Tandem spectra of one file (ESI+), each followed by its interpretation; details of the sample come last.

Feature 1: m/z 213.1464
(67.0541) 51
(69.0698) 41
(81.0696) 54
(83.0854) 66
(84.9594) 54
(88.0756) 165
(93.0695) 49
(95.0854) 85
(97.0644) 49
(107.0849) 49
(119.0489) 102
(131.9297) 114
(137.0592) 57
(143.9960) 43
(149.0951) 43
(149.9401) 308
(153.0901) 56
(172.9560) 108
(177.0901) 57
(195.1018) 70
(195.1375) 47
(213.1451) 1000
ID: Low-mass fragments fit 107.0849 C8H11+, 97.0644 C6H9O+, 95.0854 C7H11+, 93.0695 C7H9+, 81.0696 C6H9+. No formula scored well. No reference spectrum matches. Retention time: 4.3 min.

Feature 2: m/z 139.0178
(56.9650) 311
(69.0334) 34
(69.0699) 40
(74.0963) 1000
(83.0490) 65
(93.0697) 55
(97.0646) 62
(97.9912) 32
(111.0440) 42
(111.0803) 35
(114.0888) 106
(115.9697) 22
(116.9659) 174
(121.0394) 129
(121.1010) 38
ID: No formula scored well. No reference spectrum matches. Retention time: 4.3 min.

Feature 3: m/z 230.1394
(81.0697) 16 C6H9+
(82.0650) 16 C5H8N+
(83.0854) 16 C6H11+
(93.0695) 14 C7H9+
(95.0853) 34 C7H11+
(97.0648) 12
(109.1010) 17 C8H13+
(111.0802) 12
(124.0864) 47 C6H10N3+
(147.1164) 17
(148.0866) 20 C8H10N3+ (loss of C4H6N2)
(149.0825) 14 C7H9N4+ (loss of C5H7N)
(149.1322) 17
(166.1590) 43
(169.0860) 14
(184.1704) 15
(189.0139) 12
(189.1130) 18 C10H13N4+ (loss of C2H3N)
(195.1017) 13
(212.1639) 135
(213.1121) 12
(230.1397) 1000 precursor
ID: Tentative composition C12H16N5+. The call may need more than this one scan. (p = 0.83). Retention time: 4.3 min.
Candidates for C12H15N5 [M+H]+, with the chance of each: Cc1cc(C)nc(Nc2nc(C)cc(C)n2)n1 0.35; Cc1cc(Nc2cc(C)nc(C)n2)nc(C)n1 0.04; Cc1cc(Nc2nc(C)cc(C)n2)nc(C)n1 (in silico) 0.04; none of these 0.57

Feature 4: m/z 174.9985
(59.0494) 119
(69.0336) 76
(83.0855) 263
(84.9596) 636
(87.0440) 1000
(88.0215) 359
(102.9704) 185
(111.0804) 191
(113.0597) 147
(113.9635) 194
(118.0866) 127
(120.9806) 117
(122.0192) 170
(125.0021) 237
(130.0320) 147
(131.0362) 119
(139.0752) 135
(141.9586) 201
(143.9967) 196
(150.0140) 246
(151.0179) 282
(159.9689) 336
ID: No formula scored well. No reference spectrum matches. Retention time: 4.3 min.

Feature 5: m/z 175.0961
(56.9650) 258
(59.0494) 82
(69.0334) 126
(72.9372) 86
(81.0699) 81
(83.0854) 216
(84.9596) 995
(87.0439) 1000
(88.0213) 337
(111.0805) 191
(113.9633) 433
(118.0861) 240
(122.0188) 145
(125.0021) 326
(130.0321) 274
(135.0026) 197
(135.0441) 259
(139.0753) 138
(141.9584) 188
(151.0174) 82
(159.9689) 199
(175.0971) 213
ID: Ion C8H15O4+, likely [M+H]+ of C8H14O4; structure open. Much of the strong signal is not assigned to this ion. Retention time: 4.3 min.

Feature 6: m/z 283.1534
(57.0702) 55 C4H9+
(67.0544) 56 C5H7+
(81.0694) 66 C6H9+
(89.0596) 1000 C4H9O2+
(95.0854) 162 C7H11+
(97.0648) 45 C6H9O+
(99.0441) 168 C5H7O2+
(103.0747) 40 C5H11O2+
(107.0493) 63 C7H7O+
(107.0854) 71 C8H11+
(111.0800) 61 C7H11O+
(119.0865) 51
(133.0857) 584 C6H13O3+
(177.1120) 76 C8H17O4+
(223.1313) 47
(239.1488) 303
(243.1531) 49
(247.1322) 65 C15H19O3+ (loss of 2 H2O)
(265.1423) 110 C15H21O4+ (loss of H2O)
(265.1810) 67
(270.7179) 42
(283.1525) 314 precursor
ID: Tentative composition C15H23O5+. This scan alone may not settle the call. (p = 0.79). Retention time: 4.3 min.

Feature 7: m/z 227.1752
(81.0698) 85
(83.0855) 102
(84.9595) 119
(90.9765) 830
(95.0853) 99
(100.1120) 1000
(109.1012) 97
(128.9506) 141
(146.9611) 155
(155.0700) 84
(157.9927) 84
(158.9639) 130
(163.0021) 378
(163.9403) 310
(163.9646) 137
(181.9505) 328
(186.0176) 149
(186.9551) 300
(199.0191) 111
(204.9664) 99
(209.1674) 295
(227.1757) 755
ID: Tentative composition C12H23N2O2+. Much of the strong signal is not assigned to this ion. Retention time: 4.3 min.

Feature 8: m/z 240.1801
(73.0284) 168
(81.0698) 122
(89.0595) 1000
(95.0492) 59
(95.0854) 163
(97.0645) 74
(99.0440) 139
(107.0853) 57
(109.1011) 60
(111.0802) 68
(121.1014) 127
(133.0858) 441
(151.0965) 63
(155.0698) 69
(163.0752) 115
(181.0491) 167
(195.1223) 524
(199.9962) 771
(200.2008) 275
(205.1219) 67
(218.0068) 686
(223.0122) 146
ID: Ion C10H26NO5+, likely [M+NH4]+ of C10H22O5; structure open. Much of the strong signal is not assigned to this ion. Retention time: 4.3 min.

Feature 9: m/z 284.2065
(57.0702) 66 C4H9+
(69.0700) 56 C5H9+
(70.9746) 48
(71.0856) 77 C5H11+
(73.0283) 108 C3H5O2+
(81.0696) 197 C6H9+
(89.0595) 1000 C4H9O2+
(93.0698) 65 C7H9+
(95.0854) 101 C7H11+
(99.0438) 112 C5H7O2+
(111.0439) 62 C6H7O2+
(125.0963) 49 C8H13O+
(133.0854) 450 C6H13O3+
(146.0308) 53
(177.1114) 88
(179.2056) 45
(225.0906) 61
(239.1482) 475 C10H23O6+ (loss of C2H7N)
(253.0860) 351
(265.7931) 46
(266.1440) 86
(277.7776) 47
ID: Ion C12H30NO6+, likely [M+NH4]+ of C12H26O6; structure open. (p = 0.73). Retention time: 4.3 min.

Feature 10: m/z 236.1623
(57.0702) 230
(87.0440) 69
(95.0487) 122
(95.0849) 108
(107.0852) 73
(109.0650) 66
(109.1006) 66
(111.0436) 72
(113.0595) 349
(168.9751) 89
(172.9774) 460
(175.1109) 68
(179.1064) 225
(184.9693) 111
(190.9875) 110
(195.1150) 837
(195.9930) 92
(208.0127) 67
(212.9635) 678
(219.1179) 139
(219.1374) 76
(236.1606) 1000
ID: Tentative composition C12H23NNaO2+. Another ion of the same compound would help confirm this. Retention time: 4.3 min.

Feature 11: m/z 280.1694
(57.0701) 69 C4H9+
(71.0491) 36
(81.0697) 53 C6H9+
(87.0436) 60
(90.9768) 38
(91.0543) 52 C7H7+
(95.0494) 37
(95.0856) 47 C7H11+
(105.0701) 50 C8H9+
(109.0648) 45 C7H9O+
(109.1008) 42 C8H13+
(123.1158) 38
(149.0231) 860
(150.0263) 71
(204.0930) 43
(216.9491) 49
(219.1164) 1000 C17H15+ (loss of C2H7NO)
(220.1205) 128
(234.9581) 74
(237.1275) 192 C17H17O+ (loss of C2H5N)
(237.1898) 40
(257.9670) 59
ID: Tentative composition C19H22NO+. (p = 0.51). Retention time: 4.3 min.

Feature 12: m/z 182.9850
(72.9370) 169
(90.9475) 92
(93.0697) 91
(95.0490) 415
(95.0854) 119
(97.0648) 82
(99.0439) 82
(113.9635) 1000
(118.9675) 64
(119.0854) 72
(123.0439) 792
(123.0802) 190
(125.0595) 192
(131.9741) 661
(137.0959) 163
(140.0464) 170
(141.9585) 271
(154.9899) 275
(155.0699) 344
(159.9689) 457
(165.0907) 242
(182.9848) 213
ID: Reads as iron adduct ion (FeC5H7N2O2+). (p = 0.88). Retention time: 4.4 min.

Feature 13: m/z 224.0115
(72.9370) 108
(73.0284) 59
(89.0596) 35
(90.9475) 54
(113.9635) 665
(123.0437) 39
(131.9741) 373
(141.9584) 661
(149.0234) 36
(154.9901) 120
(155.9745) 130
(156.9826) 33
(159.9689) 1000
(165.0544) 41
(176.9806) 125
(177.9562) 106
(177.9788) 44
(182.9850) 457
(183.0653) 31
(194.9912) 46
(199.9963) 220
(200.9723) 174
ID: Reads as inorganic or metal-containing ion. (p = 0.80). Retention time: 4.4 min.

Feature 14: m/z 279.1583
(57.0701) 57 C4H9+
(80.9478) 214
(90.9766) 47
(91.0540) 55 C7H7+
(92.0573) 26
(95.0851) 33
(105.0696) 89 C8H9+
(124.0862) 36
(136.1304) 22
(149.0231) 1000 C8H5O3+
(150.0266) 59
(200.9984) 26
(204.0432) 33
(211.0733) 33
(219.0565) 101
(219.1170) 136
(225.0902) 40
(237.0889) 29
(279.1597) 191 precursor
ID: Ion C16H23O4+, likely [M+H]+ of C16H22O4; structure open. This scan alone may not settle the call. (p = 0.82). Retention time: 4.4 min.

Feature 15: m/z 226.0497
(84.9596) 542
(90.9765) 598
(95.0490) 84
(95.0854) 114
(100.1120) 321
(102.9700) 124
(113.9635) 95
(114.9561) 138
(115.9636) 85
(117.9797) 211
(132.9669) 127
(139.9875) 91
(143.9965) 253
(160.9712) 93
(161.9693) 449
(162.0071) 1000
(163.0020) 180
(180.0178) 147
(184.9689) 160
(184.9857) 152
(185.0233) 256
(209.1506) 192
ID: No formula scored well. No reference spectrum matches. Retention time: 4.4 min.

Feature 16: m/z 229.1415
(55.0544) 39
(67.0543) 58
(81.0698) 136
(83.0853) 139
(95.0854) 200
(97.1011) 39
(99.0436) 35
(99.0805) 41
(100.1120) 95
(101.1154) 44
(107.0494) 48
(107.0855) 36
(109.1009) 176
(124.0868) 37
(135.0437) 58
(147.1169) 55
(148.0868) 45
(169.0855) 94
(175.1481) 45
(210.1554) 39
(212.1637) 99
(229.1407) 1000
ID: Low-mass fragments fit 148.0868 C8H10N3+, 124.0868 C6H10N3+, 109.1009 C8H13+, 107.0855 C8H11+, 100.1120 C6H14N+, 99.0805 C6H11O+, 99.0436 C5H7O2+, 97.1011 C7H13+, 95.0854 C7H11+, 83.0853 C6H11+, 81.0698 C6H9+, 67.0543 C5H7+. No formula scored well. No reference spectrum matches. Retention time: 4.4 min.

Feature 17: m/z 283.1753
(57.0702) 82 C4H9+
(69.0697) 69 C5H9+
(73.0284) 66 C3H5O2+
(81.0698) 49 C6H9+
(87.0440) 58 C4H7O2+
(89.0595) 1000 C4H9O2+
(95.0490) 56 C6H7O+
(95.0855) 93 C7H11+
(99.0439) 160 C5H7O2+
(109.1009) 54 C8H13+
(111.0806) 53 C7H11O+
(123.0808) 55 C8H11O+
(130.0864) 52
(133.0856) 521 C6H13O3+
(139.0755) 49 C8H11O2+
(177.1114) 83 C8H17O4+
(205.1233) 68
(239.1486) 202 C10H23O6+ (loss of C2H4O)
(242.2478) 50
(247.1700) 77
(265.1431) 160
(265.2173) 56
ID: Likely Hexaethylene glycol, OCCOCCOCCOCCOCCOCCO (C12H26O7, [M+H]+). (p = 0.78). Retention time: 4.4 min.
Candidates for C12H26O7 [M+H]+, with the chance of each: Hexaethylene glycol, OCCOCCOCCOCCOCCOCCO 0.78; none of these 0.22

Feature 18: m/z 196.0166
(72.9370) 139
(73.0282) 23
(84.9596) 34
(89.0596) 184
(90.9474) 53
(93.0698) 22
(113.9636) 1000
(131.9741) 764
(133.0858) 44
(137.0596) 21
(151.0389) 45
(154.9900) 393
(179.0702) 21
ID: Reads as iron adduct ion (FeC6H10N3O+). (p = 0.73). Retention time: 4.4 min.

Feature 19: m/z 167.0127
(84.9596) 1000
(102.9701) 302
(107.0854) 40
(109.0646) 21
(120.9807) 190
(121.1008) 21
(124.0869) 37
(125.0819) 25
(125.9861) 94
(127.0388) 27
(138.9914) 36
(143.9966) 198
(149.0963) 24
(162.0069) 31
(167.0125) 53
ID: Reads as inorganic or metal-containing ion. (p = 0.80). Retention time: 4.4 min.

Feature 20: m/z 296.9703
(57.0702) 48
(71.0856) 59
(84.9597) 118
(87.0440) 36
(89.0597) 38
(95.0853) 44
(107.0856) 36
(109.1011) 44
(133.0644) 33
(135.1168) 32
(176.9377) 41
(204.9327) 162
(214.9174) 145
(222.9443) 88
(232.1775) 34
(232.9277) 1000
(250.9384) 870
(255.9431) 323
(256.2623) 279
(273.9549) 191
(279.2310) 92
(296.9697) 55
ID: Reads as inorganic or metal-containing ion. (p = 0.80). Retention time: 4.4 min.

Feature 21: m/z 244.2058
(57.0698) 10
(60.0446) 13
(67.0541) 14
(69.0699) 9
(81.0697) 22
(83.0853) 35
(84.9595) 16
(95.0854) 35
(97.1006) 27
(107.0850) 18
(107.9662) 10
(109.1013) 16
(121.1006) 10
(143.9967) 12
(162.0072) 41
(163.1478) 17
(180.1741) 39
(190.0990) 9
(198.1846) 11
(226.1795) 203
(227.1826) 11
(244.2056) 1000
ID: Tentative composition C17H26N+. Retention time: 4.5 min.

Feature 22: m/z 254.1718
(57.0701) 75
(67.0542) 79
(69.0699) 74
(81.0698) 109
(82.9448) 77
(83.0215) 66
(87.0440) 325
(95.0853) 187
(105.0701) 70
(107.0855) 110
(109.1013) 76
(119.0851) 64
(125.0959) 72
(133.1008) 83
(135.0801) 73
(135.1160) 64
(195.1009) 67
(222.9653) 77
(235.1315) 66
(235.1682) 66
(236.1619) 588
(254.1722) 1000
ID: Losses from the precursor: H2O to 236.1619. Low-mass fragments fit 87.0440 C4H7O2+, 69.0699 C5H9+, 57.0701 C4H9+. Candidate ion formulas, none certain: C12H25NNaO3+ (75% of fragment height). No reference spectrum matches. Retention time: 4.5 min.

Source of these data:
Instrument: Q Exactive
Study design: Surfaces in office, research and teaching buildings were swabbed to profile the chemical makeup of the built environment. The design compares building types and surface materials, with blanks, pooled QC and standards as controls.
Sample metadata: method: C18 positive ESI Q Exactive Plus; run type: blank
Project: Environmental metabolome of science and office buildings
